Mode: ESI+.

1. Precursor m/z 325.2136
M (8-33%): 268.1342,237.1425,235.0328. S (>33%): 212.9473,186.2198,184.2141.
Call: Tentative composition C20H30NaO2+. This ion alone may not settle the call. Much of the strong signal is not assigned to this ion. It comes off at 7.5 min.

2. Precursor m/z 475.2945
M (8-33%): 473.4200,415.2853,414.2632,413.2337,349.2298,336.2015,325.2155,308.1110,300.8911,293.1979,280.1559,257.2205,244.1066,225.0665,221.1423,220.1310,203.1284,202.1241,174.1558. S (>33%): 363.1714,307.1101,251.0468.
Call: Tentative composition C28H44O4P+. A better scan would help confirm this. It comes off at 7.8 min.

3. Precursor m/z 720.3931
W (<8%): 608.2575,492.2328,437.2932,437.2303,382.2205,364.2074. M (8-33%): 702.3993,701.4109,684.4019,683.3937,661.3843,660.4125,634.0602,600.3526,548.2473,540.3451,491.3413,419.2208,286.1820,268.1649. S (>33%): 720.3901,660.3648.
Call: Tentative composition C37H55N5NaO8+. It comes off at 7.7 min.

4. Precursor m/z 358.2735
W (<8%): 255.1352,255.0196,209.1101,207.0875,199.1049,193.1458,191.1801 [C14H23+],190.2023,190.1013. M (8-33%): 208.1122,192.1445,175.1133. S (>33%): 191.1438 [C13H19O+].
Call: Tentative composition C23H36NO2+. A better scan would help confirm this. Estimated probability 0.84. It comes off at 7.5 min.

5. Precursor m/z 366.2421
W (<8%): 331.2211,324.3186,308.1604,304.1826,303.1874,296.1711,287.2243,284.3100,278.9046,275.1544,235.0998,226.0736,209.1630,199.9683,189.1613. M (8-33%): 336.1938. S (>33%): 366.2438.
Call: Tentative composition C24H32NO2+. This ion alone may not settle the call. It comes off at 7.7 min.

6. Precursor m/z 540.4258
W (<8%): 471.0177,461.2492,459.3059,422.3958,385.1855,378.0846,331.1417,327.3090,312.1883,284.1798,283.2657,267.1541,250.1490,234.1479 [C14H20NO2+],220.1331 [C13H18NO2+],207.1376 [C13H19O2+],207.0502. M (8-33%): 366.3436,341.3231,326.3028,269.2440. S (>33%): 340.3207 [C21H42NO2+].
Call: Tentative composition C31H58NO6+. Estimated probability 0.79. It comes off at 7.5 min.

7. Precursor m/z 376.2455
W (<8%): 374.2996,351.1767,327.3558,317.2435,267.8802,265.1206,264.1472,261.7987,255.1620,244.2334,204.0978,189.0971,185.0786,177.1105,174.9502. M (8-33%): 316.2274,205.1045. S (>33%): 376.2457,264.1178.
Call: Tentative composition C20H35NNaO4+. A better scan would help confirm this. It comes off at 7.5 min.

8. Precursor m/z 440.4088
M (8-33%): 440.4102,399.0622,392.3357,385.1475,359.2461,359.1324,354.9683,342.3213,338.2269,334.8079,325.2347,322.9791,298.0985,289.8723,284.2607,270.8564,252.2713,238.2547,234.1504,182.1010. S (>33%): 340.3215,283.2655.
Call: Tentative composition C27H54NO3+. Much of the strong signal is not assigned to this ion. It comes off at 7.4 min.

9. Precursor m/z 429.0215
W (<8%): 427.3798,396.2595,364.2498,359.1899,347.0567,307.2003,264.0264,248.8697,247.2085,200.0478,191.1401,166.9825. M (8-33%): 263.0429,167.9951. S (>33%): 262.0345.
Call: Candidate ion formulas, none certain: C10H15N4O11P2+ (53% of fragment height). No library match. It comes off at 7.6 min.

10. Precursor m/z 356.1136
W (<8%): 337.3214,336.3219,324.1266,308.1100 [C19H18NOS+ (loss of CH4S)],302.0576,297.1223,267.0727,265.0548 [C16H11NOS+•],230.0439,221.0386,206.0091 [C10H8NS2+],173.0337. M (8-33%): 323.1306,322.1245 [C20H20NOS+ (loss of H2S)],301.0552,266.0653 [C13H16NOS2+ (loss of C7H6)],207.0866,190.1353 [C13H18O+•],189.1268 [C13H17O+],175.1082. S (>33%): 356.1120 [C20H22NOS2+ precursor],300.0506 [C16H14NOS2+ (loss of C4H8)].
Call: C20H22NOS2+; most likely C20H21NOS2 as [M+H]+. No structure assigned. Estimated probability 0.84. It comes off at 7.7 min.

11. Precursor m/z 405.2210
W (<8%): 395.2095,378.2687,376.7542,354.8929,351.1899,298.1362,295.2023,293.2493,293.0685,280.0862,274.9789,253.1607,241.0565,206.0760,192.0902,183.0937,178.0719. M (8-33%): 328.1842,250.1273,234.1086. S (>33%): 327.1751 [C24H23O+ (loss of C6H6)],249.1279 [C18H17O+].
Call: Tentative composition C30H29O+. A better scan would help confirm this. Estimated probability 0.73. It comes off at 7.8 min.

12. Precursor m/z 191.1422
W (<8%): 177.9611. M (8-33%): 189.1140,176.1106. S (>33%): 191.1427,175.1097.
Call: Composition C13H19O+; not identified further. A better scan would help confirm this. It comes off at 7.4 min.

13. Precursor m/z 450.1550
W (<8%): 373.2681,362.2031,356.1176,340.9828,318.0815,313.2085,281.1991,225.1250,198.1080,167.9919. M (8-33%): 396.0913,395.0944,329.2551,317.0809,283.1694 [C19H23O2+],269.1569,260.0182,227.1036,189.1237. S (>33%): 450.1568 [C26H28NO2S2+ precursor],394.0934 [C22H20NO2S2+ (loss of C4H8)],316.0834 [C17H18NOS2+].
Call: Tentative composition C26H28NO2S2+. Estimated probability 0.71. It comes off at 7.6 min.

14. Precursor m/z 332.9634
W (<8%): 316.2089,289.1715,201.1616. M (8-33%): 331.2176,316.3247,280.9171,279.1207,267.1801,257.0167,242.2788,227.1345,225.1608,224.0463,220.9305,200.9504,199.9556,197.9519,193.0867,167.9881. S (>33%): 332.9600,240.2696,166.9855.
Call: Likely inorganic or metal-containing ion. A better scan would help confirm this. Estimated probability 0.78. It comes off at 7.3 min.

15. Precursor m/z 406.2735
W (<8%): 392.2037,377.2102,341.1100,341.0785,330.0375,327.0533,325.1009,321.2406,307.0900,303.1306,258.0585,251.1035,247.0938,232.1091,225.0905 [C15H13O2+],214.0984,181.0642 [C13H9O+]. M (8-33%): 240.1481,223.1087,192.1459. S (>33%): 239.1422 [C17H19O+],191.1430 [C13H19O+].
Call: Tentative composition C27H36NO2+. A better scan would help confirm this. Estimated probability 0.71. It comes off at 7.4 min.

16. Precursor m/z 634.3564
M (8-33%): 575.3481,540.1395,514.3151,491.1641,490.1705,462.2099,418.1984,402.1974 [C16H28N5O7+],354.3870,338.2483 [C23H32NO+],281.1812 [C10H25N4O5+],276.1560,269.2527,251.1122 [C10H19O7+],248.1730,245.1496,232.1829 [C16H24O+•],232.1294,187.1503. S (>33%): 634.3529 [C30H48N7O8+ precursor],574.3365 [C28H44N7O6+ (loss of C2H4O2)],260.1595 [C11H22N3O4+].
Call: Tentative composition C30H48N7O8+. The call may need more than this one scan. Estimated probability 0.60. It comes off at 7.6 min.

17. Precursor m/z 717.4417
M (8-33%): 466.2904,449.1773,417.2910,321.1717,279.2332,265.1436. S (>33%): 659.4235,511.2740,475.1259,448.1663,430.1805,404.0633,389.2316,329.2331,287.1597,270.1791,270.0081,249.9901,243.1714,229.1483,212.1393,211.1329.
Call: Tentative composition C37H65O13+. A better scan would help confirm this. Much of the strong signal is not assigned to this ion. It comes off at 7.3 min.

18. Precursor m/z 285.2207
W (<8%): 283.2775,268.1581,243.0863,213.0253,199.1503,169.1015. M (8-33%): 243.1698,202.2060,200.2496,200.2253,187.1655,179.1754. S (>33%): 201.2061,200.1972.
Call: Composition C20H29O+; not identified further. A better scan would help confirm this. Much of the strong signal is not assigned to this ion. It comes off at 7.8 min.

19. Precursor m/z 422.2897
W (<8%): 420.3759,397.0653,395.2063,373.3296,370.1845,369.1708,338.2199,314.8211,294.3143,255.2193,246.0280,208.1302,208.0985. M (8-33%): 404.0626,343.1238,251.1484,232.1398,224.1051 [C12H16O4+•],209.1199 [C15H15N+•],191.1040,173.0943. S (>33%): 250.1441 [C14H20NO3+].
Call: Tentative composition C24H40NO5+. Estimated probability 0.75. It comes off at 7.6 min.

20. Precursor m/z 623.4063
W (<8%): 595.3826,565.2977,565.2086,313.1779 [C18H26NaO3+],311.1467,308.1941,301.2178,209.1186,192.1140,173.1278. M (8-33%): 463.2833,375.1833,358.1746,357.1823 [C23H26NaO2+],342.2092,339.1679,324.2002,307.6997,251.1249 [C12H20NaO4+]. S (>33%): 341.2082 [C20H30NaO3+],323.1968 [C20H28NaO2+],191.1049 [C10H16NaO2+].
Call: Composition C40H56NaO4+; not identified further. A better scan would help confirm this. Estimated probability 0.93. It comes off at 7.2 min.

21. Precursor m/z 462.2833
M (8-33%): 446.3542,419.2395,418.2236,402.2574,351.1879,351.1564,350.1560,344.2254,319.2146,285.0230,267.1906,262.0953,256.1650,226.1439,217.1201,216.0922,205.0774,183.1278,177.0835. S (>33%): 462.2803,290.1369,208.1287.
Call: Tentative composition C24H41NNaO6+. A better scan would help confirm this. It comes off at 7.5 min.

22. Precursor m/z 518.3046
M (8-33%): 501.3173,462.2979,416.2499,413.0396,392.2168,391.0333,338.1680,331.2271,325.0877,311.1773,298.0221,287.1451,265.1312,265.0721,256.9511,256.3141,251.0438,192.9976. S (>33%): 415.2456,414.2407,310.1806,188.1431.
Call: Candidate ion formulas, none certain: C28H44N3O4S+ (74% of fragment height). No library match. It comes off at 7.6 min.

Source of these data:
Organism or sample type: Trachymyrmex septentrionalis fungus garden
Acquired on: maXis
Material: fungus garden
Method: C18 reversed phase, ESI, maXis Q-TOF
Extract: dichloromethane/methanol
Project: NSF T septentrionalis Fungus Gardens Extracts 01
